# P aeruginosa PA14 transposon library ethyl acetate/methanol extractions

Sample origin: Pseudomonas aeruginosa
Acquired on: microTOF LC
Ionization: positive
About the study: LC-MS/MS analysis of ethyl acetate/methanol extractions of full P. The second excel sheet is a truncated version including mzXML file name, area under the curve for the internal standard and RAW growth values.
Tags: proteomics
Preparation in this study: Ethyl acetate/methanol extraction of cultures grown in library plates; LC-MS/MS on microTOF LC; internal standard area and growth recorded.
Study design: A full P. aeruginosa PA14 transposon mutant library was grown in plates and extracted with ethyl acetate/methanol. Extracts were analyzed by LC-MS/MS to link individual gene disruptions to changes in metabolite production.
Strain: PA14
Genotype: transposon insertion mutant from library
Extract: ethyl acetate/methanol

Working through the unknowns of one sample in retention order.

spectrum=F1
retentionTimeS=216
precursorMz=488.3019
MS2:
[413.256, 100], [470.263, 72], [369.112, 51],
[209.143, 49], [260.161, 48] <C14H23NNaO2+>, [175.117, 44],
[407.150, 43], [271.100, 39], [468.213, 39],
[406.237, 38], [145.107, 36], [154.158, 36] <C10H20N+>,
[267.168, 36], [333.009, 33], [171.117, 31] <C13H15+>,
[244.191, 31] <C13H26NO3+>, [412.272, 31], [434.009, 31]
Assignment: Best ion formula, uncertain: C26H43NNaO6+. Likely class: Steroids and steroid derivatives. This scan alone may not settle the call. (p = 0.74)

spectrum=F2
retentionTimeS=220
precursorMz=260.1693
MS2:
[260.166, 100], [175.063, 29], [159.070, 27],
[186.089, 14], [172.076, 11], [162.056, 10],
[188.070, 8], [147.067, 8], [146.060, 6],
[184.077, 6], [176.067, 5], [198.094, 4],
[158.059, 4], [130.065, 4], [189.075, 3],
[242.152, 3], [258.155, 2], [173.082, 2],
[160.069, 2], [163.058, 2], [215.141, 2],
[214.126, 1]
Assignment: Reads as calcium adduct ion (CaC15H26N+). (p = 0.70)

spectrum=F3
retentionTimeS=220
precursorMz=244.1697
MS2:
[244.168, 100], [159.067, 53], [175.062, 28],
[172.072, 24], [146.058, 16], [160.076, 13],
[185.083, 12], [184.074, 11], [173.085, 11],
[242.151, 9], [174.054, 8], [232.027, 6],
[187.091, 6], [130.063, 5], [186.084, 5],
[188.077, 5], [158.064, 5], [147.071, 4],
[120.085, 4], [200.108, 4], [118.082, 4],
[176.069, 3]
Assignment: C16H21NO, seen as [M+H]+; assigned to HHQ, CCCCCCCc1cc(=O)c2ccccc2[nH]1.

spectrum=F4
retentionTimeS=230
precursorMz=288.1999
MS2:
[270.186, 100] <C18H24NO+ loss of H2O>, [288.196, 47] <C18H26NO2+ (precursor)>, [159.069, 30],
[271.189, 24], [198.094, 20], [184.074, 20],
[286.183, 18], [158.058, 10] <C10H8NO+>, [172.076, 9] <C11H10NO+>,
[175.061, 9], [185.080, 9], [160.074, 8],
[186.087, 8], [188.071, 7] <C11H10NO2+>, [183.074, 5],
[173.084, 4], [174.056, 4] <C10H8NO2+>, [162.058, 4],
[145.061, 3], [187.071, 3], [226.122, 3],
[272.183, 3]
Assignment: Best ion formula, uncertain: C18H26NO2+. This scan alone may not settle the call. (p = 0.69)

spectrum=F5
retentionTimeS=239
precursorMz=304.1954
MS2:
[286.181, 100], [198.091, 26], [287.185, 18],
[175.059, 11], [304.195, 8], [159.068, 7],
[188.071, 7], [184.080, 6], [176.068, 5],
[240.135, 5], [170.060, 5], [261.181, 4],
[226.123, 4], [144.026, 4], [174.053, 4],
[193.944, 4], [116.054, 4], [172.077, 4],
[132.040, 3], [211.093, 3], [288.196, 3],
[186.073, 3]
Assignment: Reads as calcium adduct ion (CaC17H30NO+). (p = 0.57)

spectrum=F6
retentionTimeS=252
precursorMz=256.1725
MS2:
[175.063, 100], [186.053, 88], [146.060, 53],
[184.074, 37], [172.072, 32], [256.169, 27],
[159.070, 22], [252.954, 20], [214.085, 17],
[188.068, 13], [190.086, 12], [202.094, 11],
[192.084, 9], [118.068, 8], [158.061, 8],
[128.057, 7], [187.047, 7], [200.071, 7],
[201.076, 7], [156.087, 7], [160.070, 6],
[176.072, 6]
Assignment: Reads as calcium adduct ion (CaC13H28O2+). (p = 0.89)

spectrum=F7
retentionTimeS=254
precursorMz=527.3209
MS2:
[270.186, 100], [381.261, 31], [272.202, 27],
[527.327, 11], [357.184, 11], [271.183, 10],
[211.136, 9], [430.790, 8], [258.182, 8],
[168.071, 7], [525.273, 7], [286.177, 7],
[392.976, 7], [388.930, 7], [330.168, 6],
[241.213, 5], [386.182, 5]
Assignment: Best ion formula, uncertain: C26H48NaO9+. Some main peaks are unassigned, so the spectrum may be mixed.

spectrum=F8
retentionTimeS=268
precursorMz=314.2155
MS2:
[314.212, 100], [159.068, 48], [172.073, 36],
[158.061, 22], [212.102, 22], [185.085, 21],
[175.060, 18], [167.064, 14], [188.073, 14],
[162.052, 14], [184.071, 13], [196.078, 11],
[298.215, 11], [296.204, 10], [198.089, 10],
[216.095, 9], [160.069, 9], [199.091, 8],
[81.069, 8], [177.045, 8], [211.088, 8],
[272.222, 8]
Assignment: Best ion formula, uncertain: C20H28NO2+. This scan alone may not settle the call.

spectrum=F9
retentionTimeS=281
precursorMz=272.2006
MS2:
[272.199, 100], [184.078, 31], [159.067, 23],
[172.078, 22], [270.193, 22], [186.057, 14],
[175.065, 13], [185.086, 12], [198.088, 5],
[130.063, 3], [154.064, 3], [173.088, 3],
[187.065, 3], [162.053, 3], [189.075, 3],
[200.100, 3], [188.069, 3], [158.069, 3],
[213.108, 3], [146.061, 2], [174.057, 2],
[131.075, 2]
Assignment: Likely formula C18H25NO ([M+H]+, ion C18H26NO+).

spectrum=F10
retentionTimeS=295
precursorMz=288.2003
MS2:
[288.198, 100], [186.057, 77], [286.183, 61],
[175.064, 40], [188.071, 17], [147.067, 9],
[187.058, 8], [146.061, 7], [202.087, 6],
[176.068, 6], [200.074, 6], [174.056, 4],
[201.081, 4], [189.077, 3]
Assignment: Reads as calcium adduct ion (CaC17H30N+). (p = 0.56)

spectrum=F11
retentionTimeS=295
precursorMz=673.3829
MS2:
[673.380, 100] <C32H58NaO13+ (precursor)>, [315.107, 61], [381.259, 61],
[527.318, 24] <C26H48NaO9+>, [211.133, 19], [503.240, 16] <C22H40NaO11+>,
[382.262, 12], [357.178, 11], [316.109, 9],
[333.117, 8], [528.329, 7], [169.048, 6],
[504.242, 6], [165.003, 5] <C4H5O7+>, [588.173, 5],
[263.039, 5], [212.132, 4], [392.092, 4],
[383.284, 4], [185.013, 4], [127.042, 4],
[433.255, 4] <C23H38NaO6+>
Assignment: Tentatively Rha-Rha-C10-C10, CCCCCCCC(CC(=O)O)OC(=O)CC(CCCCCCC)OC1OC(C)C(O)C(O)C1OC1OC(C)C(O)C(O)C1O or a related isomer (C32H58O13, [M+Na]+). Likely class: Fatty Acyls. (p = 0.63).
Ranked candidates for C32H58O13 [M+Na]+: Rha-Rha-C10-C10, CCCCCCCC(CC(=O)O)OC(=O)CC(CCCCCCC)OC1OC(C)C(O)C(O)C1OC1OC(C)C(O)C(O)C1O: 0.63 | CCCCCCCC(CC(=O)O)OC(=O)CC(CCCCCCC)OC1OC(C)C(O)C(OC2OC(C)C(O)C(O)C2O)C1O: 0.06 | CCCCCCCC(CC(=O)O)OC(=O)CC(CCCCCCC)OC1(OC2OC(C)C(O)C(O)C2O)COC(C)C(O)C1O: 0.05 | CCCCCC(C)C(CC(=O)O)OC(=O)CC(OC1OC(C)C(O)C(O)C1OC1OC(C)C(O)C(O)C1O)C(C)CCCCC: 0.04 | not listed: 0.22

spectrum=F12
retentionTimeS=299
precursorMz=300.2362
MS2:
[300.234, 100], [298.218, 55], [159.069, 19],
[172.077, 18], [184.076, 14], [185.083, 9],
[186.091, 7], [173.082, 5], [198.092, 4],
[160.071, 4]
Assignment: The ion is C20H30NO+.

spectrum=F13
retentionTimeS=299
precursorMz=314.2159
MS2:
[314.213, 100] <C20H28NO2+ (precursor)>, [175.064, 37], [188.071, 30] <C11H10NO2+>,
[159.068, 27], [312.226, 19], [146.060, 13] <C9H8NO+>,
[198.093, 11] <C13H12NO+>, [160.072, 11], [185.084, 10],
[186.092, 9] <C12H12NO+>, [189.077, 9], [176.069, 8],
[162.055, 8] <C9H8NO2+>, [158.059, 7] <C10H8NO+>, [184.078, 7],
[172.074, 6] <C11H10NO+>, [183.069, 6], [173.080, 6],
[200.108, 5] <C13H14NO+>, [147.064, 4], [174.054, 4] <C10H8NO2+>,
[199.095, 3]
Assignment: Best ion formula, uncertain: C20H28NO2+. (p = 0.74).
Ranked candidates for C20H27NO2 [M+H]+: 1-hydroxy-2-[(Z)-undec-4-enyl]quinolin-4-one, CCCCCCC=CCCCc1cc(=O)c2ccccc2n1O: 0.07 | 1-methoxy-3-methyl-2-[(E)-non-2-enyl]quinolin-4-one, CCCCCCC=CCc1c(C)c(=O)c2ccccc2n1OC: 0.05 | not listed: 0.88

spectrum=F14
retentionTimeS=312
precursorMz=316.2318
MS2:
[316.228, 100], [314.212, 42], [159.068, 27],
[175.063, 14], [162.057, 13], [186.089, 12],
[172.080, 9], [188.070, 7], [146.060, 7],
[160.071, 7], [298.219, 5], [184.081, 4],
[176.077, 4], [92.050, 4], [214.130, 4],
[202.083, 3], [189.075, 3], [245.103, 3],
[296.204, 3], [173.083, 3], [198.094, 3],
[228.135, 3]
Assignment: Likely formula C20H29NO2 ([M+H]+, ion C20H30NO2+).

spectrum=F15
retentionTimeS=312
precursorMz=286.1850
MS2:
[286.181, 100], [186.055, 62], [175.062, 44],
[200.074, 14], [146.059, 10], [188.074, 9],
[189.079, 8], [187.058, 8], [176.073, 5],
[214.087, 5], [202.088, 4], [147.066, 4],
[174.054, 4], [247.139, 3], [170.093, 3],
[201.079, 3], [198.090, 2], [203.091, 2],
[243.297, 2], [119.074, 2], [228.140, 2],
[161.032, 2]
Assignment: Reads as calcium adduct ion (CaC17H28N+). (p = 0.81)

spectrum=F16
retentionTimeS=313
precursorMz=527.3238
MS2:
[527.323, 100] <C26H48NaO9+ (precursor)>, [381.262, 83] <C20H38NaO5+>, [357.185, 60] <C16H30NaO7+>,
[211.131, 57], [187.056, 18], [358.194, 17],
[212.134, 12], [382.258, 11], [317.130, 5],
[245.105, 5] <C11H17O6+>, [363.247, 4] <C20H36NaO4+>, [203.022, 4],
[469.858, 4], [159.000, 4], [288.120, 4],
[459.457, 4], [169.045, 4], [205.089, 4],
[286.176, 4], [298.231, 4], [153.131, 3],
[383.272, 3]
Assignment: Likely Rha-C10-C10, CCCCCCCC(CC(=O)O)OC(=O)CC(CCCCCCC)OC1OC(C)C(O)C(O)C1O or a close isomer (C26H48O9, [M+Na]+). Likely class: Fatty Acyls. (p = 0.78).
Ranked candidates for C26H48O9 [M+Na]+: Rha-C10-C10, CCCCCCCC(CC(=O)O)OC(=O)CC(CCCCCCC)OC1OC(C)C(O)C(O)C1O: 0.78 | not listed: 0.22

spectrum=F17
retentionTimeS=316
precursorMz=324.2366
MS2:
[324.234, 100] <C22H30NO+ (precursor)>, [172.074, 73] <C11H10NO+>, [198.092, 53] <C13H12NO+>,
[184.080, 24], [159.070, 23], [160.075, 23] <C10H10NO+>,
[183.070, 17], [212.106, 16] <C14H14NO+>, [173.085, 15],
[186.093, 14] <C12H12NO+>, [185.084, 11], [190.028, 9],
[69.065, 5], [146.030, 5], [225.119, 5],
[129.069, 4] <C10H9+>, [162.061, 4], [120.050, 4],
[196.072, 4], [199.098, 4], [118.061, 4],
[174.082, 4]
Assignment: Best ion formula, uncertain: C22H30NO+. (p = 0.75)

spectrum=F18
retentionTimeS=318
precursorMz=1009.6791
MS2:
[171.139, 100] <C10H19O2+>, [153.128, 53] <C10H17O+>, [189.149, 31] <C10H21O3+>,
[359.278, 15] <C20H39O5+>, [293.124, 14] <C12H21O8+>, [341.269, 13] <C20H37O4+>,
[172.143, 11], [135.116, 8] <C10H15+>, [239.091, 8] <C12H15O5+>,
[154.130, 6], [190.152, 5], [275.115, 4] <C12H19O7+>,
[111.045, 3], [147.064, 3]
Assignment: Tentatively Rha-C10-C10, CCCCCCCC(CC(=O)O)OC(=O)CC(CCCCCCC)OC1OC(C)C(O)C(O)C1O or a related isomer (C26H48O9, [2M+H]+). This ion alone may not settle the call. (p = 0.56)

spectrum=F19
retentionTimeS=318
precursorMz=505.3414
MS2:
[153.128, 100] <C10H17O+>, [171.139, 52] <C10H19O2+>, [135.118, 36] <C10H15+>,
[154.131, 10], [111.116, 9] <C8H15+>, [97.065, 5] <C6H9O+>,
[107.082, 4], [172.144, 3], [93.069, 3]
Assignment: Likely Rha-C10-C10, CCCCCCCC(CC(=O)O)OC(=O)CC(CCCCCCC)OC1OC(C)C(O)C(O)C1O or a close isomer (C26H48O9, [M+H]+). (p = 0.80).
Ranked candidates for C26H48O9 [M+H]+: Rha-C10-C10, CCCCCCCC(CC(=O)O)OC(=O)CC(CCCCCCC)OC1OC(C)C(O)C(O)C1O: 0.80 | not listed: 0.20

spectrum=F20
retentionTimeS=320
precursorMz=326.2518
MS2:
[326.248, 100] <C22H32NO+ (precursor)>, [324.233, 30], [172.076, 27] <C11H10NO+>,
[159.068, 14], [198.090, 9] <C13H12NO+>, [173.085, 7],
[184.076, 6] <C12H10NO+>, [160.073, 5], [199.091, 4],
[183.070, 4], [185.083, 3], [200.099, 3],
[168.079, 3] <C12H10N+>, [210.084, 2], [190.031, 2],
[212.106, 2] <C14H14NO+>, [225.115, 2], [175.064, 2],
[186.088, 2], [191.031, 2], [128.057, 1],
[188.068, 1]
Assignment: Likely formula C22H31NO ([M+H]+, ion C22H32NO+). Likely class: Quinolines and derivatives. (p = 0.90).
Ranked candidates for C22H31NO [M+H]+: 2-[(E)-tridec-4-enyl]-1H-quinolin-4-one, CCCCCCCCC=CCCCc1cc(=O)c2ccccc2[nH]1: 0.30 | not listed: 0.70

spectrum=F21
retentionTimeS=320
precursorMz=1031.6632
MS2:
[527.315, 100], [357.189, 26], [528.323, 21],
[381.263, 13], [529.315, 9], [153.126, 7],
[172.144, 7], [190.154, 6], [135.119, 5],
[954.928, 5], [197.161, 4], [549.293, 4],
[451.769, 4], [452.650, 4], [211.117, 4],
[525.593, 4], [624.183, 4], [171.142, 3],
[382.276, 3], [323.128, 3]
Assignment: Best ion formula, uncertain: C52H96NaO18+. This ion alone may not settle the call. Some main peaks are unassigned, so the spectrum may be mixed.

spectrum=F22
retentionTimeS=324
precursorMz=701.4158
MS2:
[701.410, 100] <C34H62NaO13+ (precursor)>, [315.105, 85], [409.293, 81],
[555.348, 38] <C28H52NaO9+>, [503.245, 27], [410.304, 22],
[211.131, 14], [316.103, 10], [531.276, 7],
[169.051, 7] <C8H9O4+>, [333.122, 7], [556.357, 6],
[537.212, 5], [357.175, 5] <C14H29O10+>, [571.307, 5] <C27H48NaO11+>,
[136.040, 5], [589.337, 5], [478.506, 5],
[229.142, 4], [412.300, 4], [283.112, 4],
[411.299, 4]
Assignment: Tentatively CCCCCCCCCC(CC(=O)O)OC(=O)CC(CCCCCCC)OC1OC(C)C(O)C(O)C1OC1OC(C)C(O)C(O)C1O or a related isomer (C34H62O13, [M+Na]+). Likely class: Fatty Acyls. (p = 0.52).
Ranked candidates for C34H62O13 [M+Na]+: CCCCCCCCCC(CC(=O)O)OC(=O)CC(CCCCCCC)OC1OC(C)C(O)C(O)C1OC1OC(C)C(O)C(O)C1O: 0.38 | not listed: 0.62
